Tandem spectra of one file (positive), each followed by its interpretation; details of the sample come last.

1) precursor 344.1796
(116.0285;6) | (116.0695;48) [C5H10NO2+] | (118.0862;10) [C5H12NO2+] | (133.0646;8) [C9H9O+] | (182.0950;8) [C13H12N+] | (199.1068;9) [C9H15N2O3+] | (201.1194;20) | (209.0882;9) | (227.1074;30) | (228.1100;6) | (229.1182;93) [C10H17N2O4+] | (230.1177;15) [C14H16NO2+] | (245.1177;7) | (287.0589;7) | (326.0301;7) | (326.1762;8) | (342.0633;6) | (344.1814;100) [C15H26N3O6+ precursor]
Assignment: Tentatively Val-Glu-Pro, CC(C)C(N)C(=O)NC(CCC(=O)O)C(=O)N1CCCC1C(=O)O or a related isomer (C15H25N3O6, [M+H]+). Likely class: Carboxylic acids and derivatives. A better scan would help confirm this. RT 47 s.
Possible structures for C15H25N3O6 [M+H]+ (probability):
Val-Glu-Pro, CC(C)C(N)C(=O)NC(CCC(=O)O)C(=O)N1CCCC1C(=O)O, p=59%
Glu-Val-Pro, CC(C)C(NC(=O)C(N)CCC(=O)O)C(=O)N1CCCC1C(=O)O, p=6%
other, p=35%

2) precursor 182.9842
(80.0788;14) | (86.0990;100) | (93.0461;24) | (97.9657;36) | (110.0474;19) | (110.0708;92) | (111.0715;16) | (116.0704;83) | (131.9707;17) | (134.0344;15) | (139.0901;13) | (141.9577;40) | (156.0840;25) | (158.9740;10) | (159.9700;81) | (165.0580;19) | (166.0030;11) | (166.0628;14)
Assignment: Likely inorganic or metal-containing ion. A better scan would help confirm this. RT 47 s.

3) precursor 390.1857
(147.0741;6) | (148.0590;21) [C5H10NO4+] | (173.1284;7) [C8H17N2O2+] | (187.1093;5) [C8H15N2O3+] | (188.1144;6) | (202.1233;7) [C13H16NO+] | (204.1048;6) | (215.1351;32) | (225.1192;5) | (241.0806;9) [C10H13N2O5+] | (243.1348;100) [C11H19N2O4+] | (244.1339;16) [C15H18NO2+] | (245.1396;5) | (259.0926;14) [C10H15N2O6+] | (274.1685;5) | (277.1012;12) [C10H17N2O7+] | (388.2231;6) | (390.1880;57) [C16H28N3O8+ precursor]
Assignment: Best ion formula, uncertain: C16H28N3O8+. A better scan would help confirm this. RT 47 s.
Possible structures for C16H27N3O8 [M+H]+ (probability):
Ile-Glu-Glu, CCC(C)C(N)C(=O)NC(CCC(=O)O)C(=O)NC(CCC(=O)O)C(=O)O, p=13%
Leu-Glu-Glu, CC(C)CC(N)C(=O)NC(CCC(=O)O)C(=O)NC(CCC(=O)O)C(=O)O, p=8%
other, p=79%

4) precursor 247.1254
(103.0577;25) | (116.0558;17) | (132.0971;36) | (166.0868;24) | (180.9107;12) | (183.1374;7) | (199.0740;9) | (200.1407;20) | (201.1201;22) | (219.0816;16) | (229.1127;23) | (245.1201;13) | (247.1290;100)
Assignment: Best ion formula, uncertain: C10H19N2O5+. A better scan would help confirm this. RT 47 s.

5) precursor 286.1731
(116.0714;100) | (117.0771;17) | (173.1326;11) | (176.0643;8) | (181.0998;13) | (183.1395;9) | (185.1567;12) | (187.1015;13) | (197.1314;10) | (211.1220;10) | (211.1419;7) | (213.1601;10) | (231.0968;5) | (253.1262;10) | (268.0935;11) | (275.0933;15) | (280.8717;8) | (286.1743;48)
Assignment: The ion is C13H24N3O4+. A better scan would help confirm this. RT 47 s.

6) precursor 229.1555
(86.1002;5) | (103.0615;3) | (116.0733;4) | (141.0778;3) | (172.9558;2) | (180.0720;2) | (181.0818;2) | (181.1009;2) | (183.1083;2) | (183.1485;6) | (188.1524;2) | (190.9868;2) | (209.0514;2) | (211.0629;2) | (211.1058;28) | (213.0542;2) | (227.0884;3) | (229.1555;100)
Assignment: The ion is C11H21N2O3+. A better scan would help confirm this. RT 48 s.

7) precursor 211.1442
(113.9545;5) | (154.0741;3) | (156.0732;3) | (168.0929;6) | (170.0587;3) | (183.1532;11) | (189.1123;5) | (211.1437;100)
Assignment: Ion C11H19N2O2+, likely [M+H]+ of C11H18N2O2; structure open. RT 50 s.

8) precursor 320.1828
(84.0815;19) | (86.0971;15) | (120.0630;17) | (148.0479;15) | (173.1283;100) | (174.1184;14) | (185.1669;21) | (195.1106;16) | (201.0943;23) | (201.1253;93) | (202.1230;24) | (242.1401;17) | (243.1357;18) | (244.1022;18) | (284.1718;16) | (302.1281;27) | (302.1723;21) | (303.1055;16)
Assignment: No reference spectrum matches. Formula: undetermined. Mass differences fit H2O to 302.1723. Low-mass fragments fit 86.0971 C5H12N+, 84.0815 C5H10N+. Often a marker: 84.0815 (lysine or pipecolate immonium); isomers are possible. RT 51 s.

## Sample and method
MS platform: maXis
Sample metadata: run type: blank
Data set: Staphylococcus healthy skin isolates
